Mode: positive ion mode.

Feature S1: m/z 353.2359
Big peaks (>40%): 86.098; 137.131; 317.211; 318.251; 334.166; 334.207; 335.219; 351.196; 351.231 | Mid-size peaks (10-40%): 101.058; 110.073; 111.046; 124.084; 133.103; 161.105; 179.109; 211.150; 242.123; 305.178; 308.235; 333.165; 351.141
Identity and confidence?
Fragments with one fitting formula: 133.103 C10H13+, 86.098 C5H12N+. No formula scored well. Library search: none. RT = 248 s

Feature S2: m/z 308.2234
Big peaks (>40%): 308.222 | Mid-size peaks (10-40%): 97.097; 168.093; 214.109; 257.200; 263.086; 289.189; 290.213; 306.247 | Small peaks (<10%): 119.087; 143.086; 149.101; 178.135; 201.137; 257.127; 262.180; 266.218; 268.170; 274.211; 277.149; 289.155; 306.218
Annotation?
C18H30NO3+; most likely C18H29NO3 as [M+H]+. No structure assigned. RT = 250 s

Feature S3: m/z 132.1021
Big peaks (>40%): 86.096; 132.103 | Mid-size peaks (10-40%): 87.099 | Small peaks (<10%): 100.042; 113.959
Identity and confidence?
Tentatively Leucine, CC(C)CC(N)C(=O)O or a related isomer (C6H13NO2, [M+H]+). Confidence 0.61. RT = 259 s.
Peak assignments: m/z 86.096 C5H12N+ (loss of CH2O2) | m/z 132.103 C6H14NO2+ (precursor)
Possible structures for C6H13NO2 [M+H]+ (probability): Leucine, CC(C)CC(N)C(=O)O 0.61 | Isoleucine, CCC(C)C(N)C(=O)O 0.07 | not listed 0.32

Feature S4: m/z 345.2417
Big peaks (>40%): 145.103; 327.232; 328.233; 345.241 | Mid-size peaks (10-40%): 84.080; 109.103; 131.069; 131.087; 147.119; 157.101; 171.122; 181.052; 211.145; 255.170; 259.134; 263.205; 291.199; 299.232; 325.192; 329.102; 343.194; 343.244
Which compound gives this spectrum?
Neutral losses: H2O to 327.232. Fragments with one fitting formula: 131.087 C10H11+, 84.080 C5H10N+. No formula scored well. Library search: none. RT = 264 s

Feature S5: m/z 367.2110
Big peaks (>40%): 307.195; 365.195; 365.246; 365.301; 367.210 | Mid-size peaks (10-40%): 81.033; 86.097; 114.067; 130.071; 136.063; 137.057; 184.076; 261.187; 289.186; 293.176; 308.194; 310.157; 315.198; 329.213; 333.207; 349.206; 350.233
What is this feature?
Fragments with one fitting formula: 86.097 C5H12N+. No formula scored well. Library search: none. RT = 248 s

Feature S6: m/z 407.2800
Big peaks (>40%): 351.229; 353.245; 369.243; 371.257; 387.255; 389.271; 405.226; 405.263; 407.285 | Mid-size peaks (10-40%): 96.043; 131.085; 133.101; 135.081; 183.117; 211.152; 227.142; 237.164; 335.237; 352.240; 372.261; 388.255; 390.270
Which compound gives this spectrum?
Neutral losses: H2O to 389.271, 2 H2O to 371.257. Fragments with one fitting formula: 133.101 C10H13+. No formula scored well. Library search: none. RT = 261 s

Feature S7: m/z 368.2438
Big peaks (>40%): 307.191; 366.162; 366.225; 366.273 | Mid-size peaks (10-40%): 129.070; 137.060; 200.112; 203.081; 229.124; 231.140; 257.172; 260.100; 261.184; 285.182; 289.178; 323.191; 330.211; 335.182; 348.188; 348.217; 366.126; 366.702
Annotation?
Ion formula probably C20H34NO5+. Some main peaks are unassigned, so the spectrum may be mixed. RT = 250 s

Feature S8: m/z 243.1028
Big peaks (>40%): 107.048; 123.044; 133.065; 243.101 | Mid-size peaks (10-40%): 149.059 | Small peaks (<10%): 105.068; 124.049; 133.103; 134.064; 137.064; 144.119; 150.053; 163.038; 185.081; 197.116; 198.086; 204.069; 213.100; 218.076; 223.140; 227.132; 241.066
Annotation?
Composition C15H15O3+; not identified further. This scan alone may not settle the call. Confidence 0.93. RT = 262 s.
Peak assignments: m/z 123.044 C7H7O2+ | m/z 133.065 C9H9O+ | m/z 149.059 C9H9O2+ (loss of C6H6O) | m/z 243.101 C15H15O3+ (precursor)
Possible structures for C15H14O3 [M+H]+ (probability): Equol, Oc1ccc(C2COc3cc(O)ccc3C2)cc1 0.20 | not listed 0.80

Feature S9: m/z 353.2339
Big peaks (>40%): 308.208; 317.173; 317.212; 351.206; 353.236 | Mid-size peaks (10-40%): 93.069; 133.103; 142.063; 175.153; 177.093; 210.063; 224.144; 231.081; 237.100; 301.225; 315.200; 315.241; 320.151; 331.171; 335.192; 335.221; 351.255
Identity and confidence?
Ion formula probably C20H33O5+. RT = 247 s

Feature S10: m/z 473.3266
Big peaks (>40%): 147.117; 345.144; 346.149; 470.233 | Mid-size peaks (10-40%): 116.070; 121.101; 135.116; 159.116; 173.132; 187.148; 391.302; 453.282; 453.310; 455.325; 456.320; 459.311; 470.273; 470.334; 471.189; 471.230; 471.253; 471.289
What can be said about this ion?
Composition C29H45O5+; not identified further. This scan alone may not settle the call. Some main peaks are unassigned, so the spectrum may be mixed. RT = 259 s

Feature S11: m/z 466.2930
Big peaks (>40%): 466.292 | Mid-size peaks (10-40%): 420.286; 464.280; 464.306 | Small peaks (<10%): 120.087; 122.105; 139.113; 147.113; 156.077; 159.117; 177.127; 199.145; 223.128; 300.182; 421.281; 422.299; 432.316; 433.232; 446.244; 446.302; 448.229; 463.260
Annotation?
Neutral losses: CH2O2 to 420.286. Fragments with one fitting formula: 159.117 C12H15+. No formula scored well. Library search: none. RT = 247 s

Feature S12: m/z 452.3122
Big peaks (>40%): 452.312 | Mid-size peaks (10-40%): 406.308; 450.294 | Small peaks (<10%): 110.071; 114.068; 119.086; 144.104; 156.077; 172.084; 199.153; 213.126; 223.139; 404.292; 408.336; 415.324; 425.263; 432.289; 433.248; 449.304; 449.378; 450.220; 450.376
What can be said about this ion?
Ion formula probably C24H42N3O5+. This scan alone may not settle the call. RT = 262 s

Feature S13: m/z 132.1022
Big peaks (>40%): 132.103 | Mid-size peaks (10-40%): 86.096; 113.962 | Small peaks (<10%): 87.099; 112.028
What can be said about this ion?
Tentatively Leucine, CC(C)CC(N)C(=O)O or a related isomer (C6H13NO2, [M+H]+). Confidence 0.61. RT = 258 s.
Peak assignments: m/z 86.096 C5H12N+ (loss of CH2O2) | m/z 132.103 C6H14NO2+ (precursor)
Possible structures for C6H13NO2 [M+H]+ (probability): Leucine, CC(C)CC(N)C(=O)O 0.61 | Isoleucine, CCC(C)C(N)C(=O)O 0.07 | not listed 0.32

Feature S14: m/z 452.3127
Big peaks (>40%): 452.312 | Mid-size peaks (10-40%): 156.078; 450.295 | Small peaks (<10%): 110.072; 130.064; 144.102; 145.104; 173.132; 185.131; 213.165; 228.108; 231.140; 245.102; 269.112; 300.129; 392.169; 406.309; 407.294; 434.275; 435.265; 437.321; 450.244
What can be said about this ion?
C24H42N3O5+; most likely C24H41N3O5 as [M+H]+. No structure assigned. This scan alone may not settle the call. Confidence 0.71. RT = 259 s.
Peak assignments: m/z 110.072 C5H8N3+ | m/z 144.102 C7H14NO2+ | m/z 156.078 C6H10N3O2+ | m/z 173.132 C13H17+ | m/z 213.165 C16H21+ | m/z 231.140 C15H19O2+ | m/z 269.112 C12H17N2O5+ | m/z 406.309 C23H40N3O3+ (loss of CH2O2) | m/z 407.294 C23H39N2O4+ (loss of CH3NO) | m/z 452.312 C24H42N3O5+ (precursor)

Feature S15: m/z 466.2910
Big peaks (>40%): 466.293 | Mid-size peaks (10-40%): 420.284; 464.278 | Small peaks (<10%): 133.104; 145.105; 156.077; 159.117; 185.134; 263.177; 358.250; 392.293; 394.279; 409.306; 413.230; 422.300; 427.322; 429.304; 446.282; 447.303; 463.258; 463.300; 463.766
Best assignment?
Neutral losses: CO2 to 422.300, CH2O2 to 420.284, C2H2O3 to 392.293. Fragments with one fitting formula: 159.117 C12H15+. No formula scored well. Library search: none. RT = 248 s

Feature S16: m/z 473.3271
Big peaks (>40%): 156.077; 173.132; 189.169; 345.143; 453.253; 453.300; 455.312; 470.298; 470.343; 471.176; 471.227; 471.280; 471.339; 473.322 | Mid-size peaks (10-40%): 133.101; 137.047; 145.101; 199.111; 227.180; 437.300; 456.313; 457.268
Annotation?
Fragments with one fitting formula: 145.101 C11H13+. No formula scored well. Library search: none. RT = 264 s

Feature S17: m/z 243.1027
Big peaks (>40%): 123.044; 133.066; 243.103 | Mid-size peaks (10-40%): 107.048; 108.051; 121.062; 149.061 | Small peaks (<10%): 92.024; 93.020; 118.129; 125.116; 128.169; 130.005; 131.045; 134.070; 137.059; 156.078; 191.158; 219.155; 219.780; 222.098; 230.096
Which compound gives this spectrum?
[M+H]+ of C15H14O3, probably Equol, Oc1ccc(C2COc3cc(O)ccc3C2)cc1. Class: Isoflavonoids. Confidence 0.85. RT = 263 s.
Peak assignments: m/z 107.048 C7H7O+ hydroxybenzyl | m/z 123.044 C7H7O2+ | m/z 133.066 C9H9O+ | m/z 137.059 C8H9O2+ | m/z 149.061 C9H9O2+ (*C1COc2cc(O)ccc2C1) | m/z 243.103 C15H15O3+ (precursor)
Possible structures for C15H14O3 [M+H]+ (probability): Equol, Oc1ccc(C2COc3cc(O)ccc3C2)cc1 0.85 | not listed 0.15

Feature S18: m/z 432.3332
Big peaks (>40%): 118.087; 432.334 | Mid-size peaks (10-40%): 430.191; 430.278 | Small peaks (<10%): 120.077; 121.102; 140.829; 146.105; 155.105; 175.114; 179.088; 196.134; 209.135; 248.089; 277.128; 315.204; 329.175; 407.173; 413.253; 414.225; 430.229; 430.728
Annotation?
Fragments with one fitting formula: 121.102 C9H13+, 118.087 C5H12NO2+. No formula scored well. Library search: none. RT = 258 s

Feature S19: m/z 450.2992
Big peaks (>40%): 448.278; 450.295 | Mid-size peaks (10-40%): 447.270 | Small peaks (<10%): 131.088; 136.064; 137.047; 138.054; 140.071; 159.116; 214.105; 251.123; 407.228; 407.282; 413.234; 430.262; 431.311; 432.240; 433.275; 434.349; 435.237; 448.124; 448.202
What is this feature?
Neutral losses: NH3 to 433.275. Ranked ion formulas (unconfirmed): C24H40N3O5+, score 0.15. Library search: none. RT = 256 s

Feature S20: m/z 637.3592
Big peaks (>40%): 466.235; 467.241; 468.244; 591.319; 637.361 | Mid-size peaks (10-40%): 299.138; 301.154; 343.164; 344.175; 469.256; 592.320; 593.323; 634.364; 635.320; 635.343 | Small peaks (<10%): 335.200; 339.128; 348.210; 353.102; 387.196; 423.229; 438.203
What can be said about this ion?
Ion formula probably C35H49N4O7+. Confidence 0.69. RT = 253 s.
Peak assignments: m/z 339.128 C14H19N4O6+ | m/z 344.175 C22H22N3O+ | m/z 348.210 C22H26N3O+ | m/z 353.102 C20H17O6+ | m/z 387.196 C26H27O3+ | m/z 423.229 C25H31N2O4+ | m/z 438.203 C24H28N3O5+ | m/z 466.235 C26H32N3O5+ | m/z 467.241 C28H35O6+ | m/z 469.256 C28H37O6+ | m/z 591.319 C33H43N4O6+ (loss of C2H6O) | m/z 637.361 C35H49N4O7+ (precursor)

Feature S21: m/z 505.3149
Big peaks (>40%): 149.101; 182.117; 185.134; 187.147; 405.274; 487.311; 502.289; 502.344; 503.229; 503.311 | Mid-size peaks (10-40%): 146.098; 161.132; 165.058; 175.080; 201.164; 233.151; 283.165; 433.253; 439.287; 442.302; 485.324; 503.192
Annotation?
Ion formula probably C29H45O7+. This scan alone may not settle the call. RT = 257 s

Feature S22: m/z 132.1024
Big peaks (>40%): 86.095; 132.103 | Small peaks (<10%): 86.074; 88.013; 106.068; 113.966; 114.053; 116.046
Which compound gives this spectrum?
Composition C6H14NO2+; not identified further. This scan alone may not settle the call. RT = 248 s

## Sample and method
Organism: Mus musculus
MS platform: maXis
Study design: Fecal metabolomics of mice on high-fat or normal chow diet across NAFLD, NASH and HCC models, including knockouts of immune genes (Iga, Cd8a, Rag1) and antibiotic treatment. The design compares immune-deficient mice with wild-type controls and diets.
Genotype: Cd8a knockout
Method: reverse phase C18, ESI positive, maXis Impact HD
Time: 6 months
Strain: C57Bl/6
Antibiotics: none
Extract: ethanol-water (9:1)
Treatment: normal chow diet
Health: NASH, CD8KO
Material: feces
Dataset: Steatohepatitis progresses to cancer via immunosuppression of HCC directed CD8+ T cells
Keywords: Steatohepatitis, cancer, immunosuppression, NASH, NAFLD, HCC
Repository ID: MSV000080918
